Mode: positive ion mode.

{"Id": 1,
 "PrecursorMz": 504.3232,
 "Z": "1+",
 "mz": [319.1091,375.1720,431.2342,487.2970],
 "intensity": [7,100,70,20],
 "annotation": ["C17H20O4P+","C21H28O4P+","C25H36O4P+ (C4H11N lost)","C29H44O4P+ (NH3 lost)"]}
Call: Tentative composition C29H47NO4P+. RT = 342 s.
Possible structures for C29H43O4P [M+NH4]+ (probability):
- CC(C)(C)c1cc2c(c(C(C)(C)C)c1)OP(=O)(O)Oc1c(cc(C(C)(C)C)cc1C(C)(C)C)C2 (47%)
- other (53%)

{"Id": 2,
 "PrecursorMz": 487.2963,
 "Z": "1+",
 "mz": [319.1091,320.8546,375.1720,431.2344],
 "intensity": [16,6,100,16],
 "annotation": ["C17H20O4P+","","C21H28O4P+","C25H36O4P+ (C4H8 lost)"]}
Call: [M+H]+ of C29H43O4P; best candidate, uncertain: CC(C)(C)c1cc2c(c(C(C)(C)C)c1)OP(=O)(O)Oc1c(cc(C(C)(C)C)cc1C(C)(C)C)C2. RT = 343 s.
Possible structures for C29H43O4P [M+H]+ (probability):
- CC(C)(C)c1cc2c(c(C(C)(C)C)c1)OP(=O)(O)Oc1c(cc(C(C)(C)C)cc1C(C)(C)C)C2 (52%)
- other (48%)

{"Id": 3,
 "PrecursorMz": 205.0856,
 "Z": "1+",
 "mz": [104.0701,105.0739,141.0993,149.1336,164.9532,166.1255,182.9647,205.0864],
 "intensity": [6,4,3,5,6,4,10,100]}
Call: Tentative composition C12H13O3+. A better scan would help confirm this. RT = 345 s

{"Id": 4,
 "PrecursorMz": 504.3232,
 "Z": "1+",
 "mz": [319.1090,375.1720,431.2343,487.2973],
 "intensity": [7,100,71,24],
 "annotation": ["C17H20O4P+","C21H28O4P+","C25H36O4P+ (C4H11N lost)","C29H44O4P+ (NH3 lost)"]}
Call: Tentative composition C29H47NO4P+. RT = 353 s.
Possible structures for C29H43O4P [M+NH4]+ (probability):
- CC(C)(C)c1cc2c(c(C(C)(C)C)c1)OP(=O)(O)Oc1c(cc(C(C)(C)C)cc1C(C)(C)C)C2 (47%)
- other (53%)

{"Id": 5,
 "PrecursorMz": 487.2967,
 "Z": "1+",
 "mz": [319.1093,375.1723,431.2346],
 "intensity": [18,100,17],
 "annotation": ["C17H20O4P+","C21H28O4P+","C25H36O4P+ (C4H8 lost)"]}
Call: [M+H]+ of C29H43O4P; best candidate, uncertain: CC(C)(C)c1cc2c(c(C(C)(C)C)c1)OP(=O)(O)Oc1c(cc(C(C)(C)C)cc1C(C)(C)C)C2. RT = 354 s.
Possible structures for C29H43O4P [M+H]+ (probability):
- CC(C)(C)c1cc2c(c(C(C)(C)C)c1)OP(=O)(O)Oc1c(cc(C(C)(C)C)cc1C(C)(C)C)C2 (53%)
- CC(C)(C)c1ccc2c(C(C)(C)C)c1Cc1c(C(C)(C)C)ccc(c1C(C)(C)C)OP(=O)(O)O2 (4%)
- COP1(=O)Oc2c(cc(C(C)(C)C)cc2C(C)(C)C)-c2cc(C(C)(C)C)cc(C(C)(C)C)c2O1 (4%)
- CC(C)(C)c1cc2c(c(C(C)(C)C)c1)Cc1c(cc(C(C)(C)C)cc1C(C)(C)C)OP(=O)(O)O2 (4%)
- other (35%)

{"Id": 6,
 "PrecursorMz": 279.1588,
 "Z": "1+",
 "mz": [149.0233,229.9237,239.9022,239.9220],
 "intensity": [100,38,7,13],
 "annotation": ["C8H5O3+","","",""]}
Call: Tentatively Dibutyl phthalate, CCCCOC(=O)c1ccccc1C(=O)OCCCC or a related isomer (C16H22O4, [M+H]+). RT = 354 s.
Possible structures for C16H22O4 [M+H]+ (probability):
- Dibutyl phthalate, CCCCOC(=O)c1ccccc1C(=O)OCCCC (61%)
- other (39%)

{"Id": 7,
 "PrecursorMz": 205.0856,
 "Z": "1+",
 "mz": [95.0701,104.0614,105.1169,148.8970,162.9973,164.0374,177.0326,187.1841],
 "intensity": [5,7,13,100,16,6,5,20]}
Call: Tentative composition C12H13O3+. A better scan would help confirm this. Much of the strong signal is not assigned to this ion. RT = 361 s

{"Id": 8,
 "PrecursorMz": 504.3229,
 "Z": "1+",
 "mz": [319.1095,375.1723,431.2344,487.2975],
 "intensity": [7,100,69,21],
 "annotation": ["C17H20O4P+","C21H28O4P+","C25H36O4P+ (C4H11N lost)","C29H44O4P+ (NH3 lost)"]}
Call: Tentative composition C29H47NO4P+. RT = 363 s.
Possible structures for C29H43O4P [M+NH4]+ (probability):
- CC(C)(C)c1cc2c(c(C(C)(C)C)c1)OP(=O)(O)Oc1c(cc(C(C)(C)C)cc1C(C)(C)C)C2 (47%)
- other (53%)

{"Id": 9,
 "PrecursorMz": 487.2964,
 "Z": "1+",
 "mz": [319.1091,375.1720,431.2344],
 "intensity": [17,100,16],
 "annotation": ["C17H20O4P+","C21H28O4P+","C25H36O4P+ (C4H8 lost)"]}
Call: [M+H]+ of C29H43O4P; best candidate, uncertain: CC(C)(C)c1cc2c(c(C(C)(C)C)c1)OP(=O)(O)Oc1c(cc(C(C)(C)C)cc1C(C)(C)C)C2. RT = 363 s.
Possible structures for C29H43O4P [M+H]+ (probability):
- CC(C)(C)c1cc2c(c(C(C)(C)C)c1)OP(=O)(O)Oc1c(cc(C(C)(C)C)cc1C(C)(C)C)C2 (53%)
- CC(C)(C)c1ccc2c(C(C)(C)C)c1Cc1c(C(C)(C)C)ccc(c1C(C)(C)C)OP(=O)(O)O2 (4%)
- COP1(=O)Oc2c(cc(C(C)(C)C)cc2C(C)(C)C)-c2cc(C(C)(C)C)cc(C(C)(C)C)c2O1 (4%)
- CC(C)(C)c1cc2c(c(C(C)(C)C)c1)Cc1c(cc(C(C)(C)C)cc1C(C)(C)C)OP(=O)(O)O2 (4%)
- other (35%)

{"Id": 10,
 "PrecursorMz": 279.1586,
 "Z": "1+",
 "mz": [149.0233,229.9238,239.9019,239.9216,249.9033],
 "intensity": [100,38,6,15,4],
 "annotation": ["C8H5O3+","","","",""]}
Call: Tentatively Dibutyl phthalate, CCCCOC(=O)c1ccccc1C(=O)OCCCC or a related isomer (C16H22O4, [M+H]+). RT = 363 s.
Possible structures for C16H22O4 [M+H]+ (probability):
- Dibutyl phthalate, CCCCOC(=O)c1ccccc1C(=O)OCCCC (61%)
- other (39%)

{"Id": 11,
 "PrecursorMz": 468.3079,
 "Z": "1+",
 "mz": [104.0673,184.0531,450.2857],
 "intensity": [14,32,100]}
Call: Tentative composition C22H47NO7P+. A better scan would help confirm this. Much of the strong signal is not assigned to this ion. RT = 368 s

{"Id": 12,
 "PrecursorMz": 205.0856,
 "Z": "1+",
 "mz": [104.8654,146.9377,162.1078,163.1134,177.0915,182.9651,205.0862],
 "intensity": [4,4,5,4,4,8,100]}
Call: Tentative composition C12H13O3+. A better scan would help confirm this. RT = 369 s

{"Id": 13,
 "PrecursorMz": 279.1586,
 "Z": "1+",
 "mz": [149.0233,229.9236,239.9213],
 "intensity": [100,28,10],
 "annotation": ["C8H5O3+","",""]}
Call: Likely formula C16H22O4 ([M+H]+, ion C16H23O4+). A better scan would help confirm this. RT = 371 s.
Possible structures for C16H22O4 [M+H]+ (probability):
- Dibutyl phthalate, CCCCOC(=O)c1ccccc1C(=O)OCCCC (42%)
- Diisobutyl phthalate, CC(C)COC(=O)c1ccccc1C(=O)OCC(C)C (5%)
- Octyl hydrogen phthalate, CCCCCCCCOC(=O)c1ccccc1C(=O)O (4%)
- other (49%)

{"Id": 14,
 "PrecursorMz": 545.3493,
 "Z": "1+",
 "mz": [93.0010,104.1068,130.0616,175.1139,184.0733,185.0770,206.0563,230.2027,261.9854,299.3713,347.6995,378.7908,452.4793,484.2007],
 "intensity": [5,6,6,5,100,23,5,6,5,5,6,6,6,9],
 "annotation": ["","C5H14NO+","","","C5H15NO4P+","","","","","","","","",""]}
Call: Tentative composition C31H50N2O4P+. Another ion of the same compound would help confirm this. RT = 372 s

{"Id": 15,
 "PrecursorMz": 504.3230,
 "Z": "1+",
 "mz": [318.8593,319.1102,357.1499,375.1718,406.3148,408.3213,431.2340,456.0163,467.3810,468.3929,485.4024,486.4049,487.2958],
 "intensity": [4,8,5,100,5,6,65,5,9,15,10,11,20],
 "annotation": ["","C17H20O4P+","","C21H28O4P+","","","C25H36O4P+ (C4H11N lost)","","","","","","C29H44O4P+ (NH3 lost)"]}
Call: Tentative composition C29H47NO4P+. A better scan would help confirm this. RT = 372 s.
Possible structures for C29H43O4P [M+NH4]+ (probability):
- CC(C)(C)c1cc2c(c(C(C)(C)C)c1)OP(=O)(O)Oc1c(cc(C(C)(C)C)cc1C(C)(C)C)C2 (32%)
- other (68%)

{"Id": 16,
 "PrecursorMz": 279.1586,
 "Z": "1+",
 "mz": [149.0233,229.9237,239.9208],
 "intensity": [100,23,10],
 "annotation": ["C8H5O3+","",""]}
Call: Likely formula C16H22O4 ([M+H]+, ion C16H23O4+). RT = 380 s.
Possible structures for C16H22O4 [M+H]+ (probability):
- Dibutyl phthalate, CCCCOC(=O)c1ccccc1C(=O)OCCCC (30%)
- Diisobutyl phthalate, CC(C)COC(=O)c1ccccc1C(=O)OCC(C)C (8%)
- MEHP, CCCCC(CC)COC(=O)c1ccccc1C(=O)O (5%)
- Octyl hydrogen phthalate, CCCCCCCCOC(=O)c1ccccc1C(=O)O (5%)
- other (52%)

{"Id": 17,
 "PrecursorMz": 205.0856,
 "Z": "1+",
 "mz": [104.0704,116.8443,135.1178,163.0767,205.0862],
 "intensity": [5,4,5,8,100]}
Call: Ion formula C12H13O3+; adduct and structure open. A better scan would help confirm this. RT = 380 s

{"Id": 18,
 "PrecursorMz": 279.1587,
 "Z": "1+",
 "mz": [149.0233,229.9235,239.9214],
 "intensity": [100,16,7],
 "annotation": ["C8H5O3+","",""]}
Call: Likely formula C16H22O4 ([M+H]+, ion C16H23O4+). RT = 389 s.
Possible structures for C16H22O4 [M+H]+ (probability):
- Dibutyl phthalate, CCCCOC(=O)c1ccccc1C(=O)OCCCC (30%)
- Diisobutyl phthalate, CC(C)COC(=O)c1ccccc1C(=O)OCC(C)C (8%)
- MEHP, CCCCC(CC)COC(=O)c1ccccc1C(=O)O (5%)
- Octyl hydrogen phthalate, CCCCCCCCOC(=O)c1ccccc1C(=O)O (5%)
- other (52%)

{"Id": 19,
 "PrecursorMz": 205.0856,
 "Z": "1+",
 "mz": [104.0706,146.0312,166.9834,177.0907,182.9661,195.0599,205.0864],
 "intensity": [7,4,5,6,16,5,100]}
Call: Tentative composition C12H13O3+. A better scan would help confirm this. RT = 390 s

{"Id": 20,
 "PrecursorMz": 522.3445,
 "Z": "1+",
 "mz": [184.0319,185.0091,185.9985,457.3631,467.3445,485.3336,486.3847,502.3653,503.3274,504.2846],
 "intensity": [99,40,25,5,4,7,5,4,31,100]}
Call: Tentative composition C26H51NO7P+. The selected precursor is its M+2 isotope peak. RT = 396 s

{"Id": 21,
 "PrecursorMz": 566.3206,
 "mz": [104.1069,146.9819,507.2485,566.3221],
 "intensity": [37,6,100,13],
 "annotation": ["C5H14NO+","C2H5NaO4P+","C25H41NaO7P+ (C3H9N lost)","C28H50NNaO7P+ precursor"]}
Call: Probably LPC 20:4, C28H50NO7P, as [M+Na]+. RT = 399 s

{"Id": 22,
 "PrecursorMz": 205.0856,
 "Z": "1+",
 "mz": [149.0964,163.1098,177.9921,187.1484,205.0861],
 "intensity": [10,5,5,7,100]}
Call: Tentative composition C12H13O3+. RT = 400 s

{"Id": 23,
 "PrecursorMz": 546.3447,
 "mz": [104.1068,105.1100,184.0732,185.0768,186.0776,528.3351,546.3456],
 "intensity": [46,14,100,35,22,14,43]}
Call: Mass differences fit H2O to 528.3351. Small ions: 104.1068 C5H14NO+. Commonly read as 104.1068 (choline), though other structures fit. RT = 402 s

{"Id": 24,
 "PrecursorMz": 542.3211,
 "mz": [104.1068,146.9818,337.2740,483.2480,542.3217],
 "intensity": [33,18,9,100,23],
 "annotation": ["C5H14NO+","C2H5NaO4P+","C21H37O3+","C23H41NaO7P+ (C3H9N lost)","C26H50NNaO7P+ precursor"]}
Call: Likely formula C26H50NO7P ([M+Na]+, ion C26H50NNaO7P+). RT = 404 s

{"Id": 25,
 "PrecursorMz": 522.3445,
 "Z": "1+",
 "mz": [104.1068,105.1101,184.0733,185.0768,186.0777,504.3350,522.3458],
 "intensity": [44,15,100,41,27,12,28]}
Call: A weak lead: LPC 18:2, C26H50NO7P, [M+H]+. The selected precursor is its M+2 isotope peak. RT = 407 s

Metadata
Source: Homo sapiens
MS platform: LTQ Velos ETD
Study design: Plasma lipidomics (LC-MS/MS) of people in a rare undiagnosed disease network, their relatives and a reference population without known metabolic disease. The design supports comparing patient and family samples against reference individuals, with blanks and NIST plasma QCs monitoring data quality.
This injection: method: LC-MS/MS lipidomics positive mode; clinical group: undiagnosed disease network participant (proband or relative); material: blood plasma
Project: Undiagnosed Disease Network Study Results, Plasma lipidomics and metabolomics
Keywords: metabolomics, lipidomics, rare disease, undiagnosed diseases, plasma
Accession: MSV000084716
